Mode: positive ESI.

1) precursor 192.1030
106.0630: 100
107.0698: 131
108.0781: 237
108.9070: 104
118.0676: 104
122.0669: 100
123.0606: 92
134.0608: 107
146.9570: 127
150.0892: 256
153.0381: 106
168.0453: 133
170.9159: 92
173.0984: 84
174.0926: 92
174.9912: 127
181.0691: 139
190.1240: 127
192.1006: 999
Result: Best ion formula, uncertain: C11H14NO2+. RT = 155 s

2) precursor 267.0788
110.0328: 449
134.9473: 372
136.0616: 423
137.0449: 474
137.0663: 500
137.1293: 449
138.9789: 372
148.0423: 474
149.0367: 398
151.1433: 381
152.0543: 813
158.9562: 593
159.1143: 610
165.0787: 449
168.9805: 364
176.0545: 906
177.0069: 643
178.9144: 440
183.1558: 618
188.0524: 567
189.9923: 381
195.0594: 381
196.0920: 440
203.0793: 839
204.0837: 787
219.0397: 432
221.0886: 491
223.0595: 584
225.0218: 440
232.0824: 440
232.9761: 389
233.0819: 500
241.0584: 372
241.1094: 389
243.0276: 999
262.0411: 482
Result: Best ion formula, uncertain: C10H16N2NaO3S+. This scan alone may not settle the call. (p = 0.61). RT = 34 s.
Peak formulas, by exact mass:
- 241.0584 C8H14N2NaO3S+ (C2H2 lost)
- 221.0886 C9H14N2NaO3+ (CH2S lost)
- 203.0793 C9H12N2NaO2+ (CH4OS lost)
- 196.0920 C8H15NNaO3+ (C2HNS lost)
- 195.0594 C9H11N2OS+ (CH5NaO2 lost)
- 177.0069 C6H6N2NaOS+ (C4H10O2 lost)
- 159.1143 C7H15N2O2+
- 152.0543 C8H10NS+
- 149.0367 C4H9N2O2S+
- 148.0423 C5H10NO2S+
- 137.0663 C5H10N2NaO+
Possible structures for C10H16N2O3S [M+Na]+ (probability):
- Cyclo(L-Pro-OMet), C[S+]([O-])CCC1NC(=O)C2CCCN2C1=O (0.22)
- none of these (0.78)

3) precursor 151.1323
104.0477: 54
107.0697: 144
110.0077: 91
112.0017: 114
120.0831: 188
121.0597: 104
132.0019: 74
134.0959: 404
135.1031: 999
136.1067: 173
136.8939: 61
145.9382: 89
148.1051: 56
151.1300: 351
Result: Small ions: 107.0697 C4H11O3+. No confident formula. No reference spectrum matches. RT = 98 s

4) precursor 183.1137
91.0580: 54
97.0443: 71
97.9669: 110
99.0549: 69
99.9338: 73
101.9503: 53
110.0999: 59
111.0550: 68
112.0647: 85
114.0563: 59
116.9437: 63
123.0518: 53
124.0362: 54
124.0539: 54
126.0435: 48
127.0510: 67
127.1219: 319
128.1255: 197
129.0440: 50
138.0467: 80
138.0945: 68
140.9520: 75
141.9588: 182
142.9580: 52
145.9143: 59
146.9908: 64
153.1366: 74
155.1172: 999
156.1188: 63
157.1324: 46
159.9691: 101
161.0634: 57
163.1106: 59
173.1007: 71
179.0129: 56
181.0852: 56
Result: Best ion formula, uncertain: C9H15N2O2+. (p = 0.63). RT = 178 s.
Peak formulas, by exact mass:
- 155.1172 C8H15N2O+ (CO lost)
- 127.1219 C7H15N2+ (C2O2 lost)
- 127.0510 C5H7N2O2+ (C4H8 lost)
- 114.0563 C5H8NO2+ (C4H7N lost)
- 111.0550 C5H7N2O+ (C4H8O lost)
- 99.0549 C4H7N2O+ (C5H8O lost)
Possible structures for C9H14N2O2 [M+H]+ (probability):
- 3-cyano-N-formyl-5-methylhexanamide, CC(C)CC(C#N)CC(=O)NC=O (0.14)
- Brevibactin C, CC(C)C=C1NC(=O)C(C)NC1=O (0.05)
- Cyclo(dehydroala-Leu), C=C1NC(=O)C(CC(C)C)NC1=O (0.04)
- none of these (0.77)

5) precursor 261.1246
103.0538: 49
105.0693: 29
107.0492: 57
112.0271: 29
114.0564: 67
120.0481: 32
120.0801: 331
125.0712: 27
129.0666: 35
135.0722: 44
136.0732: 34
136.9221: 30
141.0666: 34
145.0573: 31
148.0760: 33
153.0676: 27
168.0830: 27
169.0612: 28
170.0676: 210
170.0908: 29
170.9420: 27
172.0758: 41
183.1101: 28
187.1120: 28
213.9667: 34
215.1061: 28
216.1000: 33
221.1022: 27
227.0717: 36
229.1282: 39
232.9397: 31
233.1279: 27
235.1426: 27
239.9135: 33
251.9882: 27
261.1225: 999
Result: Likely formula C14H16N2O3 ([M+H]+, ion C14H17N2O3+). (p = 0.80). RT = 181 s.
Peak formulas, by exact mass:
- 261.1225 C14H17N2O3+ precursor
- 233.1279 C13H17N2O2+ (CO lost)
- 216.1000 C13H14NO2+ (CH3NO lost)
- 187.1120 C13H15O+ (CH2N2O2 lost)
- 172.0758 C11H10NO+ (C3H7NO2 lost)
- 169.0612 C7H9N2O3+ (C7H8 lost)
- 153.0676 C12H9+
- 148.0760 C9H10NO+
- 141.0666 C6H9N2O2+
- 129.0666 C5H9N2O2+
- 125.0712 C6H9N2O+
- 120.0801 C8H10N+
- 114.0564 C5H8NO2+
- 107.0492 C7H7O+
- 105.0693 C8H9+
- 103.0538 C8H7+
Possible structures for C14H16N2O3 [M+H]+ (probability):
- cyclo(Phe-4-Hyp), O=C1C(Cc2ccccc2)N=C(O)C2CC(O)CN12 (0.14)
- none of these (0.86)

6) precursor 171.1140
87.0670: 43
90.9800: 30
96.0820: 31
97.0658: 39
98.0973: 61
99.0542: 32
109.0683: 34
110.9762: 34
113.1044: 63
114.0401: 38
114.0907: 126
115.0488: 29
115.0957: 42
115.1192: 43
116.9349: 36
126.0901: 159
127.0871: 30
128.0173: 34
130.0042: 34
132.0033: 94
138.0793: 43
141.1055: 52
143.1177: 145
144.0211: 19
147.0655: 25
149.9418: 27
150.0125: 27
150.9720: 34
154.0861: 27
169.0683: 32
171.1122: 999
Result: Likely formula C8H14N2O2 ([M+H]+, ion C8H15N2O2+). (p = 0.84). RT = 81 s.
Peak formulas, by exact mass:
- 171.1122 C8H15N2O2+ precursor
- 154.0861 C8H12NO2+ (NH3 lost)
- 143.1177 C7H15N2O+ (CO lost)
- 127.0871 C6H11N2O+ (C2H4O lost)
- 126.0901 C7H12NO+ (CH3NO lost)
- 115.0488 C4H7N2O2+ (C4H8 lost)
- 114.0907 C6H12NO+ (C2H3NO lost)
- 99.0542 C4H7N2O+ (C4H8O lost)
- 98.0973 C6H12N+ (C2H3NO2 lost)
- 97.0658 C6H9O+ (C2H6N2O lost)
- 96.0820 C6H10N+ (C2H5NO2 lost)
Possible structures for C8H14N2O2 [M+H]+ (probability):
- Levetiracetam, CCC(C(N)=O)N1CCCC1=O (0.19)
- 2-methyl-5-propan-2-yl-2,5-dihydropyrazine-3,6-diol, CC1N=C(O)C(C(C)C)N=C1O (0.19)
- none of these (0.62)

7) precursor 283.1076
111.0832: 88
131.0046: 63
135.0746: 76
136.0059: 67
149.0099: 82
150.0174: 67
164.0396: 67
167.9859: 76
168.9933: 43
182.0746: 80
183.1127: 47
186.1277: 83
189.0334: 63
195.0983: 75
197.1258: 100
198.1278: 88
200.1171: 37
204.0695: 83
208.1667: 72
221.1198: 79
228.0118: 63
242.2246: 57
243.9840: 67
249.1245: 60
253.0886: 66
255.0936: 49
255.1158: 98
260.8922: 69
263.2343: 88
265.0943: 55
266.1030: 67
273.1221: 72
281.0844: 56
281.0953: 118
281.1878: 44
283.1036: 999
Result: The ion is C14H16N2NaO3+. Another ion of the same compound would help confirm this. RT = 117 s

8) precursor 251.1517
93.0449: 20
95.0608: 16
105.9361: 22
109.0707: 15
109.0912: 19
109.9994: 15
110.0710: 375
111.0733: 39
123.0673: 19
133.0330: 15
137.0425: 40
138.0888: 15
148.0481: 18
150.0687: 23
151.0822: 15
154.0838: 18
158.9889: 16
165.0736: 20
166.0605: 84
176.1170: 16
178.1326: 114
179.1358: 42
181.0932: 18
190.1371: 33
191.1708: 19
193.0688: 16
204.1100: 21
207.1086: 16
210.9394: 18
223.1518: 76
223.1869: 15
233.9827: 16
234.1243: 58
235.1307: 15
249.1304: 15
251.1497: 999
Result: Likely formula C12H18N4O2 ([M+H]+, ion C12H19N4O2+). (p = 0.83). RT = 36 s.
Peak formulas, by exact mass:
- 251.1497 C12H19N4O2+ precursor
- 234.1243 C12H16N3O2+ (NH3 lost)
- 178.1326 C10H16N3+ (C2H3NO2 lost)
- 176.1170 C10H14N3+ (C2H5NO2 lost)
- 166.0605 C7H8N3O2+ (C5H11N lost)
- 123.0673 C5H7N4+
- 110.0710 C5H8N3+
- 95.0608 C5H7N2+
- 93.0449 C5H5N2+

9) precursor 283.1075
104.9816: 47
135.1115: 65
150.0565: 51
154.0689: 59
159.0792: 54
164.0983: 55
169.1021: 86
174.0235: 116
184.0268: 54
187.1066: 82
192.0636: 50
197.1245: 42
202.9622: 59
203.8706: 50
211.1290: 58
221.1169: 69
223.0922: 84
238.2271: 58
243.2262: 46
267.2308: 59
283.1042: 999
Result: The ion is C14H16N2NaO3+. Another ion of the same compound would help confirm this. RT = 118 s

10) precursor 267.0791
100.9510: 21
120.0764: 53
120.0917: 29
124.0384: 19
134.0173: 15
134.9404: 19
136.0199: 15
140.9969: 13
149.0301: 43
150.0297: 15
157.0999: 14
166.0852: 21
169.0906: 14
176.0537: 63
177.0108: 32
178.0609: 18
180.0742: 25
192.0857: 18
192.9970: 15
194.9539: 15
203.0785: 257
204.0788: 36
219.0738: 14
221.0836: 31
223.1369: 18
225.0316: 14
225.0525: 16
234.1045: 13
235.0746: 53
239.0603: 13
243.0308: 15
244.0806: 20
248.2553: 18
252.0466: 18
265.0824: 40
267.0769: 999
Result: Best ion formula, uncertain: C10H16N2NaO3S+. This scan alone may not settle the call. (p = 0.68). RT = 41 s.
Peak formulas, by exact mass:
- 267.0769 C10H16N2NaO3S+ precursor
- 225.0525 C9H14NaO3S+ (CH2N2 lost)
- 225.0316 C7H10N2NaO3S+ (C3H6 lost)
- 219.0738 C9H12N2NaO3+ (CH4S lost)
- 203.0785 C9H12N2NaO2+ (CH4OS lost)
- 176.0537 C10H10NS+ (H6NNaO3 lost)
- 149.0301 C5H6N2NaO2+
- 140.9969 C4H6NaO2S+
- 120.0764 C6H11NNa+
Possible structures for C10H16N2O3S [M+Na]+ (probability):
- Cyclo(L-Pro-OMet), C[S+]([O-])CCC1NC(=O)C2CCCN2C1=O (0.26)
- none of these (0.74)

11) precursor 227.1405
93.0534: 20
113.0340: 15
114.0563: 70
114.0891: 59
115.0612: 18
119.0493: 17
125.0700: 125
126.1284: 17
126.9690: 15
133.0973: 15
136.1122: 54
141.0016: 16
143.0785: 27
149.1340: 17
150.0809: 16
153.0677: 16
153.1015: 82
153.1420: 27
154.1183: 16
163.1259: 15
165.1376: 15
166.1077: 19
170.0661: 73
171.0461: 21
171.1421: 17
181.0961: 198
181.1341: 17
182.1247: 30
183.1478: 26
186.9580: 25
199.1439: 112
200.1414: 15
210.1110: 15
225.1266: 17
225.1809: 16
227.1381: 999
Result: Likely formula C11H18N2O3 ([M+H]+, ion C11H19N2O3+). (p = 0.71). RT = 141 s.
Peak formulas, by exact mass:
- 227.1381 C11H19N2O3+ precursor
- 210.1110 C11H16NO3+ (NH3 lost)
- 199.1439 C10H19N2O2+ (CO lost)
- 183.1478 C10H19N2O+ (CO2 lost)
- 181.1341 C10H17N2O+ (CH2O2 lost)
- 181.0961 C9H13N2O2+ (C2H6O lost)
- 165.1376 C10H17N2+ (CH2O3 lost)
- 153.1015 C8H13N2O+ (C3H6O2 lost)
- 136.1122 C9H14N+ (C2H5NO3 lost)
- 133.0973 C5H13N2O2+ (C6H6O lost)
- 126.1284 C8H16N+
- 125.0700 C6H9N2O+
- 119.0493 C8H7O+
- 114.0563 C5H8NO2+
- 113.0340 C4H5N2O2+
- 93.0534 C3H9O3+

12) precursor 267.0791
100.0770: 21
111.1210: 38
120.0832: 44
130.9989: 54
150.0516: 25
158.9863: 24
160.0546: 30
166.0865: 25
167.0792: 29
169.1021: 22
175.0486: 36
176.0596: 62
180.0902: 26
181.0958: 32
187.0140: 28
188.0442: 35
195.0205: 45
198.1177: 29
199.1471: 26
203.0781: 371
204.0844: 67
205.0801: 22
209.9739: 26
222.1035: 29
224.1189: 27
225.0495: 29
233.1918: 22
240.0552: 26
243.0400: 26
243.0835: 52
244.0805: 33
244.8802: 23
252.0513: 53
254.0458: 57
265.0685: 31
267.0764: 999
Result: Best ion formula, uncertain: C10H16N2NaO3S+. This scan alone may not settle the call. (p = 0.66). RT = 40 s.
Peak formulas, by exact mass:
- 267.0764 C10H16N2NaO3S+ precursor
- 203.0781 C9H12N2NaO2+ (CH4OS lost)
- 187.0140 C4H8N2NaO3S+ (C6H8 lost)
- 175.0486 C7H8N2NaO2+ (C3H8OS lost)
- 166.0865 C9H12NO2+
- 150.0516 C6H9NNaO2+
- 120.0832 C5H14NS+
- 100.0770 C5H10NO+
Possible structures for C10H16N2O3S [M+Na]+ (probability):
- Cyclo(L-Pro-OMet), C[S+]([O-])CCC1NC(=O)C2CCCN2C1=O (0.26)
- none of these (0.74)

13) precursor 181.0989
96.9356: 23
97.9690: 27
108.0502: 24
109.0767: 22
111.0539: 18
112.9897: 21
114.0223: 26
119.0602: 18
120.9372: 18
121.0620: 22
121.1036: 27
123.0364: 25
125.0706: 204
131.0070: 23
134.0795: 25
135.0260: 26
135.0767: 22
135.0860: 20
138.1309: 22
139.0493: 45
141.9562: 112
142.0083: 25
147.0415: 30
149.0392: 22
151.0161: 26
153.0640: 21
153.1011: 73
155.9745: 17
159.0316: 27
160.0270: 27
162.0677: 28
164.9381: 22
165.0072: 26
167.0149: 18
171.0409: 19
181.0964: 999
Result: Best ion formula, uncertain: C9H13N2O2+. This scan alone may not settle the call. RT = 159 s

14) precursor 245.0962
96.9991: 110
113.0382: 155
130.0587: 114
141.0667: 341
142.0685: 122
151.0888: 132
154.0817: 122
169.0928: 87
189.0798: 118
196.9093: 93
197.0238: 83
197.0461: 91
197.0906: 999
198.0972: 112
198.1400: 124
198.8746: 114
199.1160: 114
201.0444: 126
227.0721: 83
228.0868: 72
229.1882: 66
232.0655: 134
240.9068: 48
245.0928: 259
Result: Tentatively CSCCC1NC(=O)C2CC(O)CN2C1=O or a related isomer (C10H16N2O3S, [M+H]+). This scan alone may not settle the call. (p = 0.51). RT = 78 s.
Peak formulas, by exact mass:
- 245.0928 C10H17N2O3S+ precursor
- 197.0906 C9H13N2O3+ (CH4S lost)
- 141.0667 C6H9N2O2+
- 113.0382 C9H5+
Possible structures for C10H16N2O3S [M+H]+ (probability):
- CSCCC1NC(=O)C2CC(O)CN2C1=O (0.51)
- none of these (0.49)

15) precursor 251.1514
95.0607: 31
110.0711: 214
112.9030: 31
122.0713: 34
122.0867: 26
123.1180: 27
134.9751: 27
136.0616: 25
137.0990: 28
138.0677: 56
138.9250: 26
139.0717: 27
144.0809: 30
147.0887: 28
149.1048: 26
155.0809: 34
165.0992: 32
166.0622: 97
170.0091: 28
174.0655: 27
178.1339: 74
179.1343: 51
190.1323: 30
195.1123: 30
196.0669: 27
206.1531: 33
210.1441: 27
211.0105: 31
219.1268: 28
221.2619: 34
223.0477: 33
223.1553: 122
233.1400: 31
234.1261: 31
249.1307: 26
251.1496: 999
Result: Likely formula C12H18N4O2 ([M+H]+, ion C12H19N4O2+). (p = 0.76). RT = 33 s.
Peak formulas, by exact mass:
- 251.1496 C12H19N4O2+ precursor
- 233.1400 C12H17N4O+ (H2O lost)
- 223.1553 C11H19N4O+ (CO lost)
- 195.1123 C10H15N2O2+ (C2H4N2 lost)
- 190.1323 C11H16N3+ (CH3NO2 lost)
- 178.1339 C10H16N3+ (C2H3NO2 lost)
- 174.0655 C9H8N3O+ (C3H11NO lost)
- 166.0622 C7H8N3O2+ (C5H11N lost)
- 155.0809 C7H11N2O2+ (C5H8N2 lost)
- 149.1048 C4H13N4O2+
- 147.0887 C4H11N4O2+
- 144.0809 C10H10N+
- 123.1180 C9H15+
- 122.0713 C6H8N3+
- 110.0711 C5H8N3+
- 95.0607 C5H7N2+

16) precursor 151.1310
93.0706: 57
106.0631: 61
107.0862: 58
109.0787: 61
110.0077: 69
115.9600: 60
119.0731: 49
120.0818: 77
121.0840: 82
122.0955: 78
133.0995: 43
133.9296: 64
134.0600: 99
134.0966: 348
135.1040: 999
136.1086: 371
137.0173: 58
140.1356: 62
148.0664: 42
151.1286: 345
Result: Small ions: 121.0840 C5H13O3+. No confident formula. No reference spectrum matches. RT = 61 s

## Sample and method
Sample origin: Streptococcus pneumoniae
MS platform: maXis
Preparation in this study: Biofilm ethyl acetate extraction, then acetonitrile/methanol; UHPLC Kinetex C18 with maXis qTOF, positive ESI, m/z 100-2000, data-dependent MS/MS.
Run details: material: biofilm extract
Title: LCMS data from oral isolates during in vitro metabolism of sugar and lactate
